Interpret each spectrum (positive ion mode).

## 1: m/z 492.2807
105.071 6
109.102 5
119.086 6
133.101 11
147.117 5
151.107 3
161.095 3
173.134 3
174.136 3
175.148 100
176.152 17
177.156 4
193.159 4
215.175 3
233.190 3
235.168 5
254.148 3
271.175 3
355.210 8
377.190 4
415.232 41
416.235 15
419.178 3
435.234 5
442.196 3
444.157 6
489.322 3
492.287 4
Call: Likely formula C23H38O10 ([M+NH4]+, ion C23H42NO10+). Likely class: Carboxylic acids and derivatives. Eluted at 5.5 min.
Annotated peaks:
- 415.232 = C21H35O8+ (loss of C2H7NO2)
- 355.210 = C19H31O6+
- 235.168 = C15H23O2+
- 175.148 = C13H19+
- 147.117 = C11H15+
- 133.101 = C10H13+
- 119.086 = C9H11+
Structure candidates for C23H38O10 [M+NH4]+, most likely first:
- (4,6,7,9-tetraacetyloxy-5-propyldecan-2-yl) acetate, CCCC(C(CC(C)OC(C)=O)OC(C)=O)C(OC(C)=O)C(CC(C)OC(C)=O)OC(C)=O (9%)
- CCCC(CC(CC(CC(CC(C)OC(C)=O)OC(C)=O)OC(C)=O)OC(C)=O)OC(C)=O (in silico) (5%)
- something else (86%)

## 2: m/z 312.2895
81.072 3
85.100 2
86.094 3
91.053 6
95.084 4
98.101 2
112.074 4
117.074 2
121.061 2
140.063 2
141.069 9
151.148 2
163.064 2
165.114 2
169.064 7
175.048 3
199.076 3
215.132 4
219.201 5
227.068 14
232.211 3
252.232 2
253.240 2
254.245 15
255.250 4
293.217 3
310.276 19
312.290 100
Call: Tentative composition C19H38NO2+. Eluted at 5.5 min.

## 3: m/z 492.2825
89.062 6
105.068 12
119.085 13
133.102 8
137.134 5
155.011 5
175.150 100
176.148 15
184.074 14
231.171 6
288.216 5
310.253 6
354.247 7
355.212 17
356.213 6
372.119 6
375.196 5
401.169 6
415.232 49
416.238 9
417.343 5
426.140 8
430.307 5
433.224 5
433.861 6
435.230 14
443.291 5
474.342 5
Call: Tentative composition C23H42NO10+. A better scan would help confirm this. Eluted at 5.5 min.

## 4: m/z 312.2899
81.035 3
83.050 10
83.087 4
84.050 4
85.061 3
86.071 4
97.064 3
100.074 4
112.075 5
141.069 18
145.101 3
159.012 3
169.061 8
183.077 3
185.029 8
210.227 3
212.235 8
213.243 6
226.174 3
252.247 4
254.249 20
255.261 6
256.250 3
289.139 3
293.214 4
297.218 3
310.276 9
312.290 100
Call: Tentative composition C19H38NO2+. A better scan would help confirm this. Eluted at 5.6 min.

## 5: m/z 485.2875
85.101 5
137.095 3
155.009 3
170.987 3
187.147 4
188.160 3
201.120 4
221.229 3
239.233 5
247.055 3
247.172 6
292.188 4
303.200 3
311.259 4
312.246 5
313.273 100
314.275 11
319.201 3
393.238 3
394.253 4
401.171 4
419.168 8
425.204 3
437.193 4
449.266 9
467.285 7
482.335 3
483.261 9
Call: Likely the lipid LPG 16:0 (C22H45O9P, [M+H]+). Eluted at 5.6 min.
Annotated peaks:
- 449.266 = C22H42O7P+ (loss of 2 H2O)
- 313.273 = C19H37O3+
- 85.101 = C6H13+

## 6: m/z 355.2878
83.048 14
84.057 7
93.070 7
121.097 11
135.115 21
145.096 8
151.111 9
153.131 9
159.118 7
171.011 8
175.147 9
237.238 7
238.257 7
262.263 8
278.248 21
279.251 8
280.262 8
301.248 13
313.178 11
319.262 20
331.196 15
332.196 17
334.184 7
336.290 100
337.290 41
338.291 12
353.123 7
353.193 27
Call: By mass alone: 145.096 C6H13N2O2+, 93.070 C7H9+. Formula: undetermined. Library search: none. Eluted at 5.6 min.

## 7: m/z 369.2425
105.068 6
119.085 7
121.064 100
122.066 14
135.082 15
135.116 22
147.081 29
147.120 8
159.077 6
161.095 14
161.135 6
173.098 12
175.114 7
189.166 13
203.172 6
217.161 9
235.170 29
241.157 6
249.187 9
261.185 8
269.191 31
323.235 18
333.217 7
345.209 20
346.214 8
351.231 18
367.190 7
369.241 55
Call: Tentative composition C24H33O3+. A better scan would help confirm this. Eluted at 5.6 min.
Annotated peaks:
- 369.241 = precursor
- 351.231 = C24H31O2+ (loss of H2O)
- 323.235 = C23H31O+ (loss of CH2O2)
- 261.185 = C17H25O2+
- 241.157 = C17H21O+
- 235.170 = C15H23O2+
- 161.095 = C11H13O+
- 135.116 = C10H15+
- 121.064 = C8H9O+
- 119.085 = C9H11+

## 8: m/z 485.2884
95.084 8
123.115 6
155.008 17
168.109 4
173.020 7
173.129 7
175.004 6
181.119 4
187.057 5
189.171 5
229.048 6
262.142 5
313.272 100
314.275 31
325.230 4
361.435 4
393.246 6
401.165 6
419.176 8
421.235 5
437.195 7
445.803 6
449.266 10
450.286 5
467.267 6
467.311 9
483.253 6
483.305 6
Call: Likely the lipid LPG 16:0 (C22H45O9P, [M+H]+). Eluted at 5.6 min.
Annotated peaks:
- 449.266 = C22H42O7P+ (loss of 2 H2O)
- 421.235 = C20H38O7P+ (loss of C2H8O2)
- 313.272 = C19H37O3+
- 173.020 = C3H10O6P+
- 95.084 = C7H11+

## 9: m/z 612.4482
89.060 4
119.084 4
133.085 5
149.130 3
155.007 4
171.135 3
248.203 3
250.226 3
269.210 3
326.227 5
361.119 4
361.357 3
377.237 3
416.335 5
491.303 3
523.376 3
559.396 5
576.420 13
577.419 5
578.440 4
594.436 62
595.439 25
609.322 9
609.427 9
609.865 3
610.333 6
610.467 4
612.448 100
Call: Tentative composition C34H62NO8+. Eluted at 5.6 min.
Annotated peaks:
- 612.448 = precursor
- 594.436 = C34H60NO7+ (loss of H2O)
- 576.420 = C34H58NO6+ (loss of 2 H2O)
- 559.396 = C34H55O6+ (loss of 2 H2O + NH3)
- 523.376 = C34H51O4+ (loss of H11NO4)
- 416.335 = C23H46NO5+
- 269.210 = C16H29O3+

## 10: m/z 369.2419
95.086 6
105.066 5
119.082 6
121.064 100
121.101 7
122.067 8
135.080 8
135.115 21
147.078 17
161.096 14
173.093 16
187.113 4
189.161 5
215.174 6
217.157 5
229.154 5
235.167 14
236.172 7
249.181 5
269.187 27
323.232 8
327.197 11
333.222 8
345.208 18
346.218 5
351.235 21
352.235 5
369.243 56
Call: Tentative composition C24H33O3+. A better scan would help confirm this. Eluted at 5.6 min.
Annotated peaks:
- 369.243 = precursor
- 269.187 = C19H25O+
- 235.167 = C15H23O2+
- 217.157 = C15H21O+
- 161.096 = C11H13O+
- 135.080 = C9H11O+
- 121.101 = C9H13+
- 121.064 = C8H9O+
- 95.086 = C7H11+

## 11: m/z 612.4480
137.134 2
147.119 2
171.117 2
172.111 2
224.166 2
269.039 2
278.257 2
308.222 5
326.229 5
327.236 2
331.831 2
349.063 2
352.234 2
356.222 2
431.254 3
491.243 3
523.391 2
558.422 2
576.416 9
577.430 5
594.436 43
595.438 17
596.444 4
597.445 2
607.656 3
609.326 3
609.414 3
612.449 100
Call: Losses from the precursor: H2O to 594.436. By mass alone: 171.117 C13H15+. Formula: undetermined. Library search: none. Eluted at 5.6 min.

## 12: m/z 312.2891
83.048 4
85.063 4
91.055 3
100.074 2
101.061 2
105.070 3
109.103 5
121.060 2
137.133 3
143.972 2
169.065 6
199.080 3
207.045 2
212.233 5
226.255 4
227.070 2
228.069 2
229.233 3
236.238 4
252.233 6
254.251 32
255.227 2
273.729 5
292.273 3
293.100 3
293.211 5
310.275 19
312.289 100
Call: Tentative composition C19H38NO2+. Eluted at 5.6 min.

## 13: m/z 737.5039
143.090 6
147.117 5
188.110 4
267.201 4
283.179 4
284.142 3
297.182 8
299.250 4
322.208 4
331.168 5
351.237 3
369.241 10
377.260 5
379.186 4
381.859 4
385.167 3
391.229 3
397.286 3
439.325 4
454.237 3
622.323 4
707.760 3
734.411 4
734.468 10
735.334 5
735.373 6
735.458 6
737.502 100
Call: Tentative composition C36H74NaO13+. This ion alone may not settle the call. Eluted at 5.6 min.

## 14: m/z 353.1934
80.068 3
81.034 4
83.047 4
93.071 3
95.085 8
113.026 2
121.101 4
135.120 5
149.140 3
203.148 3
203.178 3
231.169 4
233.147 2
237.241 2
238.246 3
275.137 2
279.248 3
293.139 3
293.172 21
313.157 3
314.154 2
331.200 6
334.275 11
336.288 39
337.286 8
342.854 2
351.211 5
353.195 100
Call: Tentative composition C17H30NaO6+. Eluted at 5.6 min.

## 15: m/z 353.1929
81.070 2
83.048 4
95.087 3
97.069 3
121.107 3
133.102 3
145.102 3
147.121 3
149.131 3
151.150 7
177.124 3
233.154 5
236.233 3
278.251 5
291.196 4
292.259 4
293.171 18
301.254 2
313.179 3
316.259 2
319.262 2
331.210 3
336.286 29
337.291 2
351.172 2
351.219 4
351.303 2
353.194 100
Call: Ion formula C17H30NaO6+; adduct and structure open. A better scan would help confirm this. Eluted at 5.6 min.

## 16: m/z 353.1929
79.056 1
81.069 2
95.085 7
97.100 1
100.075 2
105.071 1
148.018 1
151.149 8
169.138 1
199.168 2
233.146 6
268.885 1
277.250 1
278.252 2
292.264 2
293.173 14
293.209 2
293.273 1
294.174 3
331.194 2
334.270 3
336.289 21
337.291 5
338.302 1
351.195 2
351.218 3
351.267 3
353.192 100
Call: Tentative composition C17H30NaO6+. Eluted at 5.6 min.

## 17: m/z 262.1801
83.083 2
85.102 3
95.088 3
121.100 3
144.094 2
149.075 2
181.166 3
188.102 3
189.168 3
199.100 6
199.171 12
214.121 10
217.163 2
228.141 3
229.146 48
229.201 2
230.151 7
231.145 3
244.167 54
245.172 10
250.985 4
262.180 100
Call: Tentative composition C16H24NO2+. A better scan would help confirm this. Eluted at 5.6 min.

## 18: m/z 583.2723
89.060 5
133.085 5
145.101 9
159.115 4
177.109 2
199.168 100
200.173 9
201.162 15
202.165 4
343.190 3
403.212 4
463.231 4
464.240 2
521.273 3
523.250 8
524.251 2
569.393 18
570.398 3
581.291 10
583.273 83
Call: Tentative composition C27H44NaO12+. Eluted at 5.7 min.
Annotated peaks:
- 583.273 = precursor
- 523.250 = C25H40NaO10+ (loss of C2H4O2)
- 201.162 = C15H21+
- 199.168 = C12H23O2+
- 145.101 = C11H13+
- 133.085 = C6H13O3+
- 89.060 = C4H9O2+

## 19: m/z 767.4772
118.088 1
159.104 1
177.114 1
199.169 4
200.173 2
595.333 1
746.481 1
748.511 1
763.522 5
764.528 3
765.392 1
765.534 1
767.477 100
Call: Tentative composition C36H72NaO15+. A better scan would help confirm this. Eluted at 5.7 min.

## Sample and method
Species: Homo sapiens
Mass spectrometer: maXis
Preparation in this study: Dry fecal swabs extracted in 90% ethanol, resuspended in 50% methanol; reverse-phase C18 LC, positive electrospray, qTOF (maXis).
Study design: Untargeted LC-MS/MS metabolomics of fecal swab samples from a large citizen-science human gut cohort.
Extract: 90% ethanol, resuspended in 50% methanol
Clinical group: unhealthy (not otherwise specified)
Material: feces
Title: AmericanGut3K dataset
